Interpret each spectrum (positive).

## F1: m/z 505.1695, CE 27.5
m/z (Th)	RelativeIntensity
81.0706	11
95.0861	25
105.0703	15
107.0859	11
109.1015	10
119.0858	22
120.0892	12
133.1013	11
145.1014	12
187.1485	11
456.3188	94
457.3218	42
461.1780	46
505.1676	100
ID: Low-mass fragments fit 145.1014 C11H13+, 133.1013 C10H13+, 119.0858 C9H11+, 109.1015 C8H13+, 107.0859 C8H11+, 105.0703 C8H9+, 95.0861 C7H11+, 81.0706 C6H9+.

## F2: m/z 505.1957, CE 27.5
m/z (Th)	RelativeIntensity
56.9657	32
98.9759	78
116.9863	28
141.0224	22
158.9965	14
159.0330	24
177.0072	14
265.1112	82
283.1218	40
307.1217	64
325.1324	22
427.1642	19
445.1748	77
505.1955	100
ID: Likely calcium adduct ion: CaC16H38N4O9Cl+.

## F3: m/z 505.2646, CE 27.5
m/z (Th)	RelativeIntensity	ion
79.0551	39	C6H7+
81.0708	100	C6H9+
85.0291	28	C4H5O2+
93.0706	50	C7H9+
95.0862	59	C7H11+
105.0704	53	C8H9+
107.0861	67	C8H11+
109.1016	32	C8H13+
119.0862	54	C9H11+
127.0396	27	C6H7O3+
133.1015	27	C10H13+
135.1170	68	C10H15+
203.1798	51	C15H23+
457.3262	29
ID: Likely formula C24H40O11 ([M+H]+, ion C24H41O11+).

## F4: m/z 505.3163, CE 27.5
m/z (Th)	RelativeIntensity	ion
55.0552	4	C4H7+
67.0551	3
69.0707	5	C5H9+
81.0706	4	C6H9+
89.0393	7	C7H5+
95.0861	5	C7H11+
107.0860	4
117.0339	17	C8H5O+
121.1014	3
145.0285	44	C9H5O2+
149.0599	6	C9H9O2+
177.0548	100	C10H9O3+
195.0032	13
ID: Tentative composition C29H45O7+.
Structure candidates, most likely first: COc1cc(C=CC(=O)OCCCCCCCCCCCCCCC2C(=O)OC(C)C2O)ccc1O as [M+H]+ (in silico) 0.06; COc1cc(C=CC(=O)OCCCCCCCCCCCCCCCC(=O)OC(CO)CO)ccc1O as [M+H-H2O]+ 0.06; none of these 0.88

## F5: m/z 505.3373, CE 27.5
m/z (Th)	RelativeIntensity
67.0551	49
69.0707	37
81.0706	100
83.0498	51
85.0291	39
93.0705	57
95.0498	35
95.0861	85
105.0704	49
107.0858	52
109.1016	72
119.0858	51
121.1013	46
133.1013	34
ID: Ranked ion formulas (unconfirmed): C26H49O9+, score 0.73. The first would be C26H48O9 as [M+H]+. If C26H49O9+: main product ions: 133.1013 C10H13+, 121.1013 C9H13+, 119.0858 C9H11+, 109.1016 C8H13+, 107.0858 C8H11+, 105.0704 C8H9+, 95.0861 C7H11+, 95.0498 C6H7O+, 93.0705 C7H9+, 85.0291 C4H5O2+, 83.0498 C5H7O+, 81.0706 C6H9+, 69.0707 C5H9+, 67.0551 C5H7+.

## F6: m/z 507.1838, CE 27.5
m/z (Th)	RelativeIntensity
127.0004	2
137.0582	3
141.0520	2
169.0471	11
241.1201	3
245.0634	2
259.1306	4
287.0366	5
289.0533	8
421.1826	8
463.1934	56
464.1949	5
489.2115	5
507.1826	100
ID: Likely formula C23H32O11 ([M+Na]+, ion C23H32NaO11+).

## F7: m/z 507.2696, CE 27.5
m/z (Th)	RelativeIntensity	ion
55.0551	4	C4H7+
57.0345	5	C3H5O+
57.0708	19	C4H9+
67.0551	8	C5H7+
69.0707	4	C5H9+
71.0863	12	C5H11+
81.0706	8	C6H9+
85.1018	6	C6H13+
95.0861	9	C7H11+
109.1015	5	C8H13+
176.9922	5	C3H7NaO5P+
195.0030	100	C3H9NaO6P+
313.2736	28	C19H37O3+
507.2706	12	C22H45NaO9P+ precursor
ID: Probably LPG 16:0, C22H45O9P, as [M+Na]+.

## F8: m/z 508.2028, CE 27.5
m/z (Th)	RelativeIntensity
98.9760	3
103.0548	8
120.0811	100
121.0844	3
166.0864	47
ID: Low-mass fragments fit 120.0811 C8H10N+, 103.0548 C8H7+. Possible markers: 120.0811 (phenylalanine immonium).

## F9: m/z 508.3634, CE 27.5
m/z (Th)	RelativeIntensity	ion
81.0707	18	C6H9+
93.0705	17	C7H9+
95.0861	31	C7H11+
104.1075	13	C5H14NO+
105.0703	13	C8H9+
107.0861	25	C8H11+
109.1016	18	C8H13+
119.0859	18	C9H11+
121.1015	26	C9H13+
133.1014	12	C10H13+
135.1171	22	C10H15+
184.0735	13	C9H12O4+•
191.1795	29	C14H23+
385.3103	100	C26H41O2+
ID: Tentative composition C29H50NO6+.

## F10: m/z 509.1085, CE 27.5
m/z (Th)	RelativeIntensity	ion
153.0184	6	C7H5O4+
203.0345	7	C11H7O4+
242.0575	13	C14H10O4+•
257.0446	54	C14H9O5+
258.0518	14
286.0471	19	C15H10O6+•
287.0571	13
289.0534	9
297.0395	24	C16H9O6+
465.1183	26	C25H21O9+
465.2462	5
491.0999	8	C26H19O10+
491.2248	8
509.1086	100	C26H21O11+ precursor
ID: Tentative composition C26H21O11+.

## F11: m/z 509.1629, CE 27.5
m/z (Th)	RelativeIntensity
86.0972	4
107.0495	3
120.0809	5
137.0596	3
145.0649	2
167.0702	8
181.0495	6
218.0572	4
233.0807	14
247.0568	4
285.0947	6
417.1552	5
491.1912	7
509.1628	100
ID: Low-mass fragments fit 120.0809 C8H10N+, 107.0495 C7H7O+. Possible markers: 120.0809 (phenylalanine immonium).

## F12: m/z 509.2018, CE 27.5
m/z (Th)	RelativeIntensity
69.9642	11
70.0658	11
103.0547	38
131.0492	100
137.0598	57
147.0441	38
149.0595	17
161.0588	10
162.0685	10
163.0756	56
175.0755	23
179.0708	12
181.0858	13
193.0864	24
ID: Low-mass fragments fit 103.0547 C8H7+, 70.0658 C4H8N+.

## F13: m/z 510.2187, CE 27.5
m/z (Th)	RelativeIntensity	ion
81.0706	32	C6H9+
93.0705	42	C7H9+
95.0497	100	C6H7O+
105.0704	41	C8H9+
121.1015	36	C9H13+
145.1013	56	C11H13+
163.1119	42	C11H15O+
187.1118	32	C13H15O+
191.1067	39	C12H15O2+
209.1172	29	C12H17O3+
233.1174	31	C14H17O3+
251.1282	27	C14H19O4+
439.1602	50	C21H27O10+
457.1705	40	C21H29O11+
ID: Likely formula C21H32O13 ([M+NH4]+, ion C21H36NO13+).

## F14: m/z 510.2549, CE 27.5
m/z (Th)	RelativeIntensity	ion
55.0552	16	C4H7+
69.0344	10	C4H5O+
69.0707	9	C5H9+
85.0291	18	C4H5O2+
93.0705	10	C7H9+
95.0498	15	C6H7O+
107.0860	11	C8H11+
109.1015	12	C8H13+
121.1015	16	C9H13+
133.1014	11	C10H13+
151.1118	23	C10H15O+
167.1432	26	C11H19O+
209.1537	100	C13H21O2+
348.1283	9
ID: Likely formula C22H36O12 ([M+NH4]+, ion C22H40NO12+).

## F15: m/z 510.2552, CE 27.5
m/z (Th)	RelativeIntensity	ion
69.0707	18	C5H9+
81.0706	23	C6H9+
85.0291	32	C4H5O2+
95.0861	11	C7H11+
97.0290	8	C5H5O2+
101.0238	9	C4H5O3+
105.0704	8	C8H9+
107.0859	9	C8H11+
121.1014	11	C9H13+
123.1171	27	C9H15+
147.1169	32	C11H15+
165.1276	19	C11H17O+
183.1381	100	C11H19O2+
201.1487	88	C11H21O3+
ID: Likely formula C22H36O12 ([M+NH4]+, ion C22H40NO12+).

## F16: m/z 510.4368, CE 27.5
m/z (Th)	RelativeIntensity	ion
55.0551	4
57.0708	33	C4H9+
69.0707	6	C5H9+
71.0864	28	C5H11+
73.0656	5	C4H9O+
83.0861	4
85.1018	16	C6H13+
89.0603	100
97.1018	6	C7H13+
133.0862	49
177.1124	18
283.1745	13
299.2953	4
493.4110	13	C27H57O7+
ID: Tentatively CCCCCCCCCCCCCCCOCCOCCOCCOCCOCCOCCO or a related isomer (C27H56O7, [M+NH4]+). Class: Organooxygen compounds.
Structure candidates for C27H56O7 [M+NH4]+, most likely first: CCCCCCCCCCCCCCCOCCOCCOCCOCCOCCOCCO 0.64; none of these 0.36

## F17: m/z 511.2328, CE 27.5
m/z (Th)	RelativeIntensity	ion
91.0549	7	C7H7+
94.0418	6
122.0364	11	C7H6O2+•
131.0490	7	C9H7O+
137.0598	100	C8H9O2+
151.0755	23	C9H11O2+
163.0753	11	C10H11O2+
165.0701	5	C13H9+
189.0909	6	C12H13O2+
225.0918	5	C15H13O2+
227.1059	5
255.1018	5	C16H15O3+
285.1124	10	C17H17O4+
287.1286	10	C17H19O4+
ID: Tentative composition C29H35O8+.

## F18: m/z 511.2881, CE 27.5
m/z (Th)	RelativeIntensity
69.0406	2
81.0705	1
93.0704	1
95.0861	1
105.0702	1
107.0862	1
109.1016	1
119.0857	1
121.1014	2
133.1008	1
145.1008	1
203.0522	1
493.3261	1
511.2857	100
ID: Low-mass fragments fit 121.1014 C9H13+, 119.0857 C9H11+, 109.1016 C8H13+, 107.0862 C8H11+, 105.0702 C8H9+, 95.0861 C7H11+, 93.0704 C7H9+, 81.0705 C6H9+.

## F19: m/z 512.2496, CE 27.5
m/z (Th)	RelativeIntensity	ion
67.0551	50	C5H7+
79.0550	45	C6H7+
81.0706	63	C6H9+
91.0549	100	C7H7+
95.0498	41	C6H7O+
105.0704	47	C8H9+
115.0546	49	C9H7+
128.0623	79	C10H8+•
129.0703	68	C10H9+
141.0700	71	C11H9+
143.0857	41	C11H11+
153.0701	48	C12H9+
154.0778	35	C12H10+•
155.0855	68	C12H11+
ID: Tentative composition C25H38NO10+.

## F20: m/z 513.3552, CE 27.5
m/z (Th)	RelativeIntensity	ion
69.0708	1	C5H9+
81.0706	1	C6H9+
91.0550	1	C7H7+
93.0706	1	C7H9+
95.0861	2	C7H11+
105.0706	1	C8H9+
107.0862	1	C8H11+
109.1017	1	C8H13+
119.0859	2	C9H11+
121.1016	2	C9H13+
133.1016	1	C10H13+
145.1016	1	C11H13+
159.1171	1	C12H15+
513.3564	100	C30H50NaO5+ precursor
ID: Tentative composition C30H50NaO5+. Class: Prenol lipids.

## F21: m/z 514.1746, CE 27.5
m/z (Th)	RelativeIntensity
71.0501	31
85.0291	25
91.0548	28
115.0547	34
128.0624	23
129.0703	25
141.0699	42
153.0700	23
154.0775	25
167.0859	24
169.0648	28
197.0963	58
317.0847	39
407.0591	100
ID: Low-mass fragments fit 141.0699 C11H9+, 129.0703 C10H9+, 115.0547 C9H7+, 91.0548 C7H7+, 85.0291 C4H5O2+. Possible markers: 91.0548 (benzyl or tropylium).

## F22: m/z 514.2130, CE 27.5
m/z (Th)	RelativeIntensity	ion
69.0343	37	C4H5O+
81.0340	23	C5H5O+
81.0706	25	C6H9+
85.0291	100	C4H5O2+
87.0083	40	C3H3O3+
97.0290	41	C5H5O2+
105.0186	63	C3H5O4+
109.0287	27	C6H5O2+
111.0809	21	C7H11O+
127.0391	55	C6H7O3+
145.0497	30	C6H9O4+
153.0913	24	C9H13O2+
177.0912	29	C11H13O2+
195.1016	46	C11H15O3+
ID: Likely formula C20H32O14 ([M+NH4]+, ion C20H36NO14+).

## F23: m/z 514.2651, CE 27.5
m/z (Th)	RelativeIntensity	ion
55.0551	12	C4H7+
79.0549	5	C6H7+
83.0499	100	C5H7O+
91.0548	10	C7H7+
115.0547	8	C9H7+
117.0704	7	C9H9+
128.0624	8
129.0703	15	C10H9+
141.0698	9	C11H9+
142.0778	6
157.1011	5	C12H13+
165.0700	6	C13H9+
199.1118	7	C14H15O+
299.1644	23
ID: Tentative composition C25H40NO10+.

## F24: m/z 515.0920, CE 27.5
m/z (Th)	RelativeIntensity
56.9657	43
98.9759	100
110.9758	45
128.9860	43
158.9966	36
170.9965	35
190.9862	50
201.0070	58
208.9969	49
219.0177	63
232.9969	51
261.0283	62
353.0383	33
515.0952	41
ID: Mass differences fit C12H20O10 to 190.9862.

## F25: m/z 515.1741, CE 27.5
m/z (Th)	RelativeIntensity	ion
195.0629	5	C8H12NaO4+
221.1150	6	C11H18NaO3+
249.1104	2	C12H18NaO4+
309.1308	17	C14H22NaO6+
351.1414	5	C16H24NaO7+
367.1367	2	C16H24NaO8+
381.1515	3
409.1461	4
427.1576	6	C18H28NaO10+
435.1632	3	C20H28NaO9+
437.1408	3
455.1524	4	C19H28NaO11+
497.1627	21	C21H30NaO12+
515.1727	100	C21H32NaO13+ precursor
ID: Tentative composition C21H32NaO13+.

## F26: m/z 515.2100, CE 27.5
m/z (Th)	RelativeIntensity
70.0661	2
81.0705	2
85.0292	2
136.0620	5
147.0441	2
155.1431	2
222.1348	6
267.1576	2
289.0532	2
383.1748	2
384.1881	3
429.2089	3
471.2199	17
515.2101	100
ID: Mass differences fit CO2 to 471.2199. Low-mass fragments fit 155.1431 C10H19O+, 136.0620 C5H6N5+, 81.0705 C6H9+. Possible markers: 136.0620 (protonated adenine). Ranked ion formulas (unconfirmed): C20H31N6O10+, score 0.24.

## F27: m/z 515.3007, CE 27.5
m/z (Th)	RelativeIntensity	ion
67.0551	21	C5H7+
81.0706	19	C6H9+
93.0706	20	C7H9+
95.0861	100	C7H11+
105.0705	23	C8H9+
107.0860	23	C8H11+
119.0859	27	C9H11+
137.0961	18	C9H13O+
145.1013	18	C11H13+
147.0806	19	C10H11O+
203.1432	73	C14H19O+
423.2896	38	C28H39O3+
451.2846	21	C29H39O4+
453.2998	42	C29H41O4+
ID: Likely formula C30H42O7 ([M+H]+, ion C30H43O7+).

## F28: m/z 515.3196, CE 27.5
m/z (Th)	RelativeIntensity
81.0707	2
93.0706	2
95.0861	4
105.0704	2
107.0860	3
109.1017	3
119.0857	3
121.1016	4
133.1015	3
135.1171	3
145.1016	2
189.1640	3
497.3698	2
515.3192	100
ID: Low-mass fragments fit 145.1016 C11H13+, 135.1171 C10H15+, 133.1015 C10H13+, 121.1016 C9H13+, 119.0857 C9H11+, 109.1017 C8H13+, 107.0860 C8H11+, 105.0704 C8H9+, 95.0861 C7H11+, 93.0706 C7H9+. Ranked ion formulas (unconfirmed): C31H47O4S+, score 0.16; C25H48NaO9+, score 0.10.

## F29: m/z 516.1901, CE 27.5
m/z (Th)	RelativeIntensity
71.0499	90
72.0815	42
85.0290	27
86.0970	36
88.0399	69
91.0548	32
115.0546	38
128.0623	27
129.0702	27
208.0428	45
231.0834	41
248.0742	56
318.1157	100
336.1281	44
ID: Mass differences fit C6H12O6 to 336.1281. Low-mass fragments fit 129.0702 C10H9+, 115.0546 C9H7+, 91.0548 C7H7+, 88.0399 C3H6NO2+, 86.0970 C5H12N+, 85.0290 C4H5O2+, 72.0815 C4H10N+. Possible markers: 91.0548 (benzyl or tropylium), 86.0970 (leucine or isoleucine immonium).

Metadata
Study organism: Platycodon grandiflorus
Mass spectrometer: Q Exactive
Study: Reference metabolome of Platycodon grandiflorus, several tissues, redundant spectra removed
